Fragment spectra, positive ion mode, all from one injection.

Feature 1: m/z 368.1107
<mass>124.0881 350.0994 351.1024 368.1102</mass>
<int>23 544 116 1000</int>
<ann>"" "C18H17NNaO5+ loss of H2O" "" "C18H19NNaO6+ precursor"</ann>
Annotation?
Best ion formula, uncertain: C18H19NNaO6+. (p = 0.71). Elutes at 3.1 min.

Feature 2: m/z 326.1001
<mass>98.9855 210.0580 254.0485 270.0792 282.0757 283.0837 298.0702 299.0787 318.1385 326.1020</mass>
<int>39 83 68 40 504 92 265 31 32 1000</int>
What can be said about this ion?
Mass differences fit C2H4 to 298.0702. Ranked ion formulas (unconfirmed): C16H17NNaO5+ 0.08. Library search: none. Elutes at 2.2 min.

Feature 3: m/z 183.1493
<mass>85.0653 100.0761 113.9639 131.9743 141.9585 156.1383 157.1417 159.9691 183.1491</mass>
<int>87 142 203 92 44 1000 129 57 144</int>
<ann>"C5H9O+ loss of C5H10N2" "C5H10NO+ loss of C5H9N" "" "" "" "C9H18NO+ loss of HCN" "" "" "C10H19N2O+ precursor"</ann>
Which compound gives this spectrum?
Likely formula C10H18N2O ([M+H]+, ion C10H19N2O+). This scan alone may not settle the call. (p = 0.88). Elutes at 3.0 min.

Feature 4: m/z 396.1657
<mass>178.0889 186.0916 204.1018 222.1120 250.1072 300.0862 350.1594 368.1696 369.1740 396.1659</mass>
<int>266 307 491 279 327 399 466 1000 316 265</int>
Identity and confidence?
Likely formula C19H25NO8 ([M+H]+, ion C19H26NO8+). Elutes at 2.8 min.

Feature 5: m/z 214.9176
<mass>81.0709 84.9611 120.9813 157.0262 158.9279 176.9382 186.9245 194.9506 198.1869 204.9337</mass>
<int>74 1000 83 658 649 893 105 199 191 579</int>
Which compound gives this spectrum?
Reads as inorganic or metal-containing ion. (p = 0.80). Elutes at 3.0 min.

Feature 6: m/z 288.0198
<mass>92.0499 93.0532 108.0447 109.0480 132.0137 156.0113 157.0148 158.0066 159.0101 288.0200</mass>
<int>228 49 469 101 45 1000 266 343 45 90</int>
<ann>"C6H6N+" "" "C6H6NO+" "" "" "C6H6NO2S+" "" "" "" "C10H11ClN3O3S+ precursor"</ann>
What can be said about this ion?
Tentatively Cc1onc(NS(=O)(=O)c2ccc(N)cc2)c1Cl (C10H10ClN3O3S, [M+H]+). (p = 0.67). Elutes at 2.5 min.
Chance of each structure for C10H10ClN3O3S [M+H]+: Cc1onc(NS(=O)(=O)c2ccc(N)cc2)c1Cl, p=0.67 | something else, p=0.33

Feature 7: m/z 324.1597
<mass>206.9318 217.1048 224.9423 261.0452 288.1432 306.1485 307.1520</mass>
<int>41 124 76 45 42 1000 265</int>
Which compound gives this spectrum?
Ranked ion formulas (unconfirmed): C20H22NO3+ 0.69. Top candidate: [M+H]+ of C20H21NO3. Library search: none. Elutes at 2.9 min.

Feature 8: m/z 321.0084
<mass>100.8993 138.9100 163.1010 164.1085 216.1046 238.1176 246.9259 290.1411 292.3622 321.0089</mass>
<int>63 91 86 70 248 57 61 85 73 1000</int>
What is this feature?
Ion formula C10H10N4NaO3S2+; adduct and structure open. Another ion of the same compound would help confirm this. Elutes at 2.4 min.

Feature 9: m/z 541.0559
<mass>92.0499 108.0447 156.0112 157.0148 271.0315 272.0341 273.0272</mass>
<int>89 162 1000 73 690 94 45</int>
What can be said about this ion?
Possibly a dimer of the ion at 271.0315. Low-mass fragments fit 108.0447 C6H6NO+, 92.0499 C6H6N+. No formula scored well. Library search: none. Elutes at 2.2 min.

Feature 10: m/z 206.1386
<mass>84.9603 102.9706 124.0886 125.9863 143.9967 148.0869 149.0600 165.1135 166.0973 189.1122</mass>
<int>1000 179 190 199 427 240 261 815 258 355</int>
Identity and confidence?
Ion formula C9H20NO4+; adduct and structure open. This scan alone may not settle the call. Some main peaks are unassigned, so the spectrum may be mixed. Elutes at 2.8 min.

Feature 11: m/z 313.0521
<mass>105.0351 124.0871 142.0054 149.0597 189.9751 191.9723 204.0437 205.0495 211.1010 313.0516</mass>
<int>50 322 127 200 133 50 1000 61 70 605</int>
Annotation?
Ion formula C12H14ClN4O2S+; adduct and structure open. Elutes at 3.0 min.

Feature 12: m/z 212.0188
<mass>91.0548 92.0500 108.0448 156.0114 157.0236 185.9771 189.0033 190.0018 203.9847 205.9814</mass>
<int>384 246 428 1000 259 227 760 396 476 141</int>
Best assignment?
Likely iron adduct ion: FeC8H14NS+. (p = 0.88). Elutes at 2.5 min.

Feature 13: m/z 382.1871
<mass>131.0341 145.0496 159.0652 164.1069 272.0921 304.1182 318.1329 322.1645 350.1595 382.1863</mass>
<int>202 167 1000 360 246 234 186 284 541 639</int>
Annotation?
Ranked ion formulas (unconfirmed): C19H28NO7+ 0.33. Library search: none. Elutes at 2.3 min.

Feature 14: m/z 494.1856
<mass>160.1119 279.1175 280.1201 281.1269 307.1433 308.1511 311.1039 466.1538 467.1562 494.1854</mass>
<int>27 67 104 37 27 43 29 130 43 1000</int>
<ann>"C11H14N+" "" "C15H14N5O+" "C15H15N5O+•" "" "C17H18N5O+" "C17H15N2O4+" "C23H24N5O4S+ loss of C2H4" "" "C25H28N5O4S+ precursor"</ann>
Which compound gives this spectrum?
Best ion formula, uncertain: C25H28N5O4S+. (p = 0.56). Elutes at 2.3 min.
Chance of each structure for C25H27N5O4S [M+H]+: CCN(CC)c1ccc2cc(Nc3ccc(S(=O)(=O)Nc4nc(C)cc(C)n4)cc3)c(=O)oc2c1 (in silico), p=0.11 | something else, p=0.89

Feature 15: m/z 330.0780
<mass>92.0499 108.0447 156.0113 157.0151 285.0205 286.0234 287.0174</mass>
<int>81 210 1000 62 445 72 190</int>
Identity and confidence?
Mass differences fit C2H7N to 285.0205. Low-mass fragments fit 108.0447 C6H6NO+, 92.0499 C6H6N+. No formula scored well. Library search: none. Elutes at 2.5 min.

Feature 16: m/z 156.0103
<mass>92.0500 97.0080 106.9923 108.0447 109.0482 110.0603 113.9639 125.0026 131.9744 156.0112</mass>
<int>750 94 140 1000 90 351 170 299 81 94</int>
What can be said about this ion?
Mass differences fit C3H6 to 113.9639. Low-mass fragments fit 108.0447 C6H6NO+, 92.0500 C6H6N+. No formula scored well. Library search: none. Elutes at 2.2 min.

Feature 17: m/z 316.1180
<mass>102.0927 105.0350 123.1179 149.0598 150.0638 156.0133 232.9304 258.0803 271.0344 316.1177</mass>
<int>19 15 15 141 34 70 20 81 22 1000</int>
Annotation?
Best ion formula, uncertain: C17H18NO5+. Elutes at 2.9 min.

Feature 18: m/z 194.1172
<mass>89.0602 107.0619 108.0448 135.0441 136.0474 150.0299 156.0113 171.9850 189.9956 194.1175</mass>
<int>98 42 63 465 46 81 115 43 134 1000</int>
<ann>"" "" "C6H6NO+ loss of C5H10O" "C8H7O2+ loss of C3H9N" "" "" "" "" "" "C11H16NO2+ precursor"</ann>
Which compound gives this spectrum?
Best ion formula, uncertain: C11H16NO2+. (p = 0.51). Elutes at 2.3 min.

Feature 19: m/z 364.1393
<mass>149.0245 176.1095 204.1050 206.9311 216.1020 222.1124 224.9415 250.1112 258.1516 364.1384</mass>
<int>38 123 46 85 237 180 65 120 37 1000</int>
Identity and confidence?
Best ion formula, uncertain: C18H22NO7+. Another ion of the same compound would help confirm this. Elutes at 3.0 min.

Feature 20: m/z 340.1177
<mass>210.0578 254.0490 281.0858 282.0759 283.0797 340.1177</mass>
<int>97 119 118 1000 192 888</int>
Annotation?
Ranked ion formulas (unconfirmed): C19H18NO5+ 0.20. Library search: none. Elutes at 2.4 min.

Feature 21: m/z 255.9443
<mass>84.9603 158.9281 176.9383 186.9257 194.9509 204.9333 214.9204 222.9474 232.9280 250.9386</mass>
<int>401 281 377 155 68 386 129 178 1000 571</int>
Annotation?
Reads as inorganic or metal-containing ion. (p = 0.80). Elutes at 3.1 min.

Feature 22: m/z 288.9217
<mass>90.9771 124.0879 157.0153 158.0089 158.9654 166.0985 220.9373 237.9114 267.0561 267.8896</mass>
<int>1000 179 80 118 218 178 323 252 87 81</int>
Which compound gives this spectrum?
Reads as inorganic or metal-containing ion. (p = 0.80). Elutes at 2.9 min.

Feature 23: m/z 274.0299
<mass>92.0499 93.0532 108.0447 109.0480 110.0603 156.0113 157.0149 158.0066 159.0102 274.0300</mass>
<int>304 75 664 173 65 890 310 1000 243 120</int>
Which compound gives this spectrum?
Low-mass fragments fit 108.0447 C6H6NO+, 92.0499 C6H6N+. Ranked ion formulas (unconfirmed): C11H13ClNO3S+ 0.10. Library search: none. Elutes at 2.2 min.

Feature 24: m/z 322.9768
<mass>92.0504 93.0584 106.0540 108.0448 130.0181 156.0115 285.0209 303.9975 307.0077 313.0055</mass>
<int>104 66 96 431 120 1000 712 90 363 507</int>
<ann>"C6H6N+" "" "" "C6H6NO+" "" "C6H6NO2S+" "" "" "" ""</ann>
Annotation?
[M+K]+ of C10H9ClN4O2S, probably Sulfachloropyridazine, Nc1ccc(S(=O)(=O)Nc2ccc(Cl)nn2)cc1. Another ion of the same compound would help confirm this. (p = 0.82). Elutes at 2.6 min.

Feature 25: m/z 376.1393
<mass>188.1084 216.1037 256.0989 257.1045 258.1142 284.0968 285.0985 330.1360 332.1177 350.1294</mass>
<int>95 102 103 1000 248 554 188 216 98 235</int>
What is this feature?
Ion formula C19H22NO7+; adduct and structure open. Elutes at 2.8 min.

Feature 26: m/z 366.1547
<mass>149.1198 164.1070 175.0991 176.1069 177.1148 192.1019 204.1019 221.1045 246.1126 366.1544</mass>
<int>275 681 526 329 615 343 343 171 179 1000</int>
<ann>"C10H15N+•" "C10H14NO+" "C11H13NO+•" "C11H14NO+" "C11H15NO+•" "C11H14NO2+" "C12H14NO2+" "C12H15NO3+•" "C14H16NO3+" "C18H24NO7+ precursor"</ann>
What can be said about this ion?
Best ion formula, uncertain: C18H24NO7+. (p = 0.63). Elutes at 2.3 min.

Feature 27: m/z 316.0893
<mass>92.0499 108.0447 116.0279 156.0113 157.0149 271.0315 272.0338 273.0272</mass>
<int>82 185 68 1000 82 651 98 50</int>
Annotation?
Mass differences fit C2H7N to 271.0315. Low-mass fragments fit 108.0447 C6H6NO+, 92.0499 C6H6N+. No formula scored well. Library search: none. Elutes at 2.2 min.

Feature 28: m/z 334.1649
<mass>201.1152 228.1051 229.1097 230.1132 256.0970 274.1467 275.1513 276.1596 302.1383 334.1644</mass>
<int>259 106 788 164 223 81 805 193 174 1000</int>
<ann>"C13H15NO+•" "" "C14H15NO2+•" "" "C15H14NO3+ loss of C3H10O2" "" "C16H21NO3+•" "C16H22NO3+ loss of C2H2O2" "C17H20NO4+ loss of CH4O" "C18H24NO5+ precursor"</ann>
Which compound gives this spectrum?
Best ion formula, uncertain: C18H24NO5+. (p = 0.70). Elutes at 2.3 min.

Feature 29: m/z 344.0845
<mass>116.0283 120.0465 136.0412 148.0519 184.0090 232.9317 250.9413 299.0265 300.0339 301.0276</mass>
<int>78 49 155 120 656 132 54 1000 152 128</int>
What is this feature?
Mass differences fit C2H7N to 299.0265. No formula scored well. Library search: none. Elutes at 2.4 min.

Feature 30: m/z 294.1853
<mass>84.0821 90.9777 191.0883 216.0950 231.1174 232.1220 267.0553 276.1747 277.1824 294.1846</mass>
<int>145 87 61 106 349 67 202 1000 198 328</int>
<ann>"" "" "" "" "C18H15+ loss of C2H9NO" "" "" "C20H22N+ loss of H2O" "C20H23N+•" "C20H24NO+ precursor"</ann>
Which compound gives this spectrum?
Tentatively E-10-Hydroxyamitriptyline, CN(C)CCC=C1c2ccccc2CC(O)c2ccccc21 (C20H23NO, [M+H]+). Likely class: Dibenzocycloheptenes. (p = 0.67). Elutes at 2.8 min.
Chance of each structure for C20H23NO [M+H]+: E-10-Hydroxyamitriptyline, CN(C)CCC=C1c2ccccc2CC(O)c2ccccc21, p=0.67 | CN(C)CCCC1(O)c2ccccc2C=Cc2ccccc21, p=0.04 | CN(C)CCCC1(O)C=c2ccccc2=Cc2ccccc21, p=0.03 | something else, p=0.26

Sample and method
Acquired on: Q Exactive
Preparation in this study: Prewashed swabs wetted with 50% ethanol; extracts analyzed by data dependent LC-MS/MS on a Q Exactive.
Run type: pooled QC
Data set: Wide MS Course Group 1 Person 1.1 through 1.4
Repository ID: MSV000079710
